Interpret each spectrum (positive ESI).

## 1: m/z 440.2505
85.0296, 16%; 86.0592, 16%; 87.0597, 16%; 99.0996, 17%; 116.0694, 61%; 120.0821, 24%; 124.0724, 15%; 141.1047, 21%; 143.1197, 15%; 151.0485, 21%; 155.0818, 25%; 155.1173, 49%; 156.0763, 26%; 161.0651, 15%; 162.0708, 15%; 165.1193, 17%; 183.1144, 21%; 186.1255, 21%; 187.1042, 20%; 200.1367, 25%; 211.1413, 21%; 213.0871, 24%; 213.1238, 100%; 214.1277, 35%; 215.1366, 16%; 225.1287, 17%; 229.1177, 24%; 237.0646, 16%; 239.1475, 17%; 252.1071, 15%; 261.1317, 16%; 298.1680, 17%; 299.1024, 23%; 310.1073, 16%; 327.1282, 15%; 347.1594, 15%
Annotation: Low-mass fragments fit 116.0694 C5H10NO2+, 86.0592 C4H8NO+. Formula: undetermined. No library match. Eluted at 200 s.

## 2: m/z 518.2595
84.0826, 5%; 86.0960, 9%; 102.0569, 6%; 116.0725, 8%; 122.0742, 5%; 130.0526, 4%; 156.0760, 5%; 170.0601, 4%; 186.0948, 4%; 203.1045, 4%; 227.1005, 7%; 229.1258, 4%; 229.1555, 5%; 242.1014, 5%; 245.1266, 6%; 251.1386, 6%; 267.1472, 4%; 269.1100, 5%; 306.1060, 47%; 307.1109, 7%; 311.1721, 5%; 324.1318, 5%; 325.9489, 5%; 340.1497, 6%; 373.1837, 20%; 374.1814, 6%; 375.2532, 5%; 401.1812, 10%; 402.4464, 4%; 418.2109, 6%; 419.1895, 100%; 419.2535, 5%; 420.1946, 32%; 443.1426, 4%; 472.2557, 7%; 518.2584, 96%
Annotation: Best ion formula, uncertain: C24H40NO11+. This spectrum alone may not be enough to confirm it. (p = 0.60). Eluted at 214 s.
Annotated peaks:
170.0601 = C11H8NO+
203.1045 = C13H15O2+
242.1014 = C11H16NO5+
373.1837 = C18H29O8+ (loss of C6H11NO3)
374.1814 = C17H28NO8+ (loss of C7H12O3)
375.2532 = C23H35O4+ (loss of CH5NO7)
401.1812 = C19H29O9+ (loss of C5H11NO2)
419.1895 = C19H31O10+ (loss of C5H9NO)
472.2557 = C23H38NO9+ (loss of CH2O2)
518.2584 = C24H40NO11+ precursor

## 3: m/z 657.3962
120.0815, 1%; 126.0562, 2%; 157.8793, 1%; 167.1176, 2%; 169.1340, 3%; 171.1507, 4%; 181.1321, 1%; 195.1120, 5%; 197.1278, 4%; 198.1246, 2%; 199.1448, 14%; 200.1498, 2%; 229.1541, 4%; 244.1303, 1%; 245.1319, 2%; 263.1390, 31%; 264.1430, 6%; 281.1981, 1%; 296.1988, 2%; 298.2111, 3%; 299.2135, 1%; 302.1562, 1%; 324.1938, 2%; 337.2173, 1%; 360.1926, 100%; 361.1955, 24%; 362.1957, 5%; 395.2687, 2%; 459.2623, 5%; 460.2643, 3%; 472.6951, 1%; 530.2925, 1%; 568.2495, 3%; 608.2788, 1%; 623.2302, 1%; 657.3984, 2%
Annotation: [M+H]+ of C34H52N6O7; probably CC(C)C(N)C(=O)NC(C(=O)NC(C(=O)N1CCCC1C(=O)N1CCCC1C(=O)NC(Cc1ccccc1)C(=O)O)C(C)C)C(C)C or a near isomer. Class: Polypeptides. (p = 0.71). Eluted at 241 s.
Ranked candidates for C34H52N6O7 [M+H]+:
CC(C)C(N)C(=O)NC(C(=O)NC(C(=O)N1CCCC1C(=O)N1CCCC1C(=O)NC(Cc1ccccc1)C(=O)O)C(C)C)C(C)C (0.71)
none of these (0.29)
Annotated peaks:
195.1120 = C10H15N2O2+
199.1448 = C10H19N2O2+
263.1390 = C14H19N2O3+
459.2623 = C24H35N4O5+ (loss of C10H18N2O2)
657.3984 = C34H53N6O7+ precursor

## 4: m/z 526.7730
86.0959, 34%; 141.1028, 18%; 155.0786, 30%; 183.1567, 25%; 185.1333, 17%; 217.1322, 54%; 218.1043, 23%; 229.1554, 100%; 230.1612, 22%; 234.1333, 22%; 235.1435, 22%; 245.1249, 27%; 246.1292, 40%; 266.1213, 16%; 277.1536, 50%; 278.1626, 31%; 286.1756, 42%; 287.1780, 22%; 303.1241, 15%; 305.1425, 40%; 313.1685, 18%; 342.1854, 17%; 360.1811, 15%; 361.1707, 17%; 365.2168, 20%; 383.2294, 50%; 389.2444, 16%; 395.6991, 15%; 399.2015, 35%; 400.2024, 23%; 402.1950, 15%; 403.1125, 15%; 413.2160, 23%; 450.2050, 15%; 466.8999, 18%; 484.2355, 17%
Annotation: Low-mass fragments fit 141.1028 C7H13N2O+, 86.0959 C5H12N+. Possible markers: 86.0959 (leucine or isoleucine immonium). Formula: undetermined. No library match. Eluted at 265 s.

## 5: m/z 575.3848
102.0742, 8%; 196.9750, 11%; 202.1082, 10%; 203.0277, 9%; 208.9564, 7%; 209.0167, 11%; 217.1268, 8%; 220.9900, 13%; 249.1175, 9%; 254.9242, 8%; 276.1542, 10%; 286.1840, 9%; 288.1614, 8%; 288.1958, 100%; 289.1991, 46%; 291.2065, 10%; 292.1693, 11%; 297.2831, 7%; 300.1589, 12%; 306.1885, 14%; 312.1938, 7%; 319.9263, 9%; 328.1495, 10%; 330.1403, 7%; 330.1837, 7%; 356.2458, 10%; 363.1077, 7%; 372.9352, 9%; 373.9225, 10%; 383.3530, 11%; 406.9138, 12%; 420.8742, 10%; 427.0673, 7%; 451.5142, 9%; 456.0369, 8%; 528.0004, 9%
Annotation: Best ion formula, uncertain: C36H51N2O4+. This ion alone may not settle the call. (p = 0.62). Eluted at 380 s.
Annotated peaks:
202.1082 = C9H16NO4+
288.1958 = C18H26NO2+
292.1693 = C20H22NO+
300.1589 = C18H22NO3+
312.1938 = C20H26NO2+
330.1837 = C23H24NO+

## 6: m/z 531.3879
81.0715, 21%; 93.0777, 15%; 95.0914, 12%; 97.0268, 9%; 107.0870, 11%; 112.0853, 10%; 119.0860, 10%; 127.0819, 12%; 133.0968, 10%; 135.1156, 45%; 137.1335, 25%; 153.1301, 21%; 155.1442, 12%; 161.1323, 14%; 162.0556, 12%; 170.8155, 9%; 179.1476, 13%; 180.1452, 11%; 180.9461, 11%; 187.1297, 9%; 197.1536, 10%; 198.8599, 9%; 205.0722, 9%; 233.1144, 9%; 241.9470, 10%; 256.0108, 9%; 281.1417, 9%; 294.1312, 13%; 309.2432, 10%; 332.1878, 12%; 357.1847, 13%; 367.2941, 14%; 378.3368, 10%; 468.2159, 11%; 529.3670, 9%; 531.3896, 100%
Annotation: Low-mass fragments fit 161.1323 C12H17+, 119.0860 C9H11+. Formula: undetermined. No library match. Eluted at 474 s.

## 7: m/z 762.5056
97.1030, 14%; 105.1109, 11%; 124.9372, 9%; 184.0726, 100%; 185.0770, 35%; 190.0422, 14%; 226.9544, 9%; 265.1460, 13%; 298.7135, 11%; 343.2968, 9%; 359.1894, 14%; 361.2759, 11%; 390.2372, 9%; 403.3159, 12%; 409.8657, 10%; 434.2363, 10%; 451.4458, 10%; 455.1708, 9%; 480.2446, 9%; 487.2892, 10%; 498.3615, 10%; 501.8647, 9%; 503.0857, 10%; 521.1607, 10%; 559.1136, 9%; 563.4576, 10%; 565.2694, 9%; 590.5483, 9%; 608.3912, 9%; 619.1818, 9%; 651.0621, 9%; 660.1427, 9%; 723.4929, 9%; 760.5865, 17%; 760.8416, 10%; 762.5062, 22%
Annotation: Best ion formula, uncertain: C43H73NO8P+. Class: Glycerophospholipids. (p = 0.64). Eluted at 535 s.
Annotated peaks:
184.0726 = C5H15NO4P+
343.2968 = C24H39O+
390.2372 = C19H37NO5P+
403.3159 = C26H43O3+
451.4458 = C30H59O2+
723.4929 = C41H72O8P+ (loss of C2HN)
762.5062 = C43H73NO8P+ precursor

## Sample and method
Study organism: Homo sapiens
Acquired on: maXis
Preparation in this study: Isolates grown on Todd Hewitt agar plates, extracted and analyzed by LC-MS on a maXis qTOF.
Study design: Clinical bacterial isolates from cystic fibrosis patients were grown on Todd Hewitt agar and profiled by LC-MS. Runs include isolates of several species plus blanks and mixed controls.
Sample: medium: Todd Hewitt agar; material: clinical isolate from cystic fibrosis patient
Title: CF Strains Todd Hewitt Agar
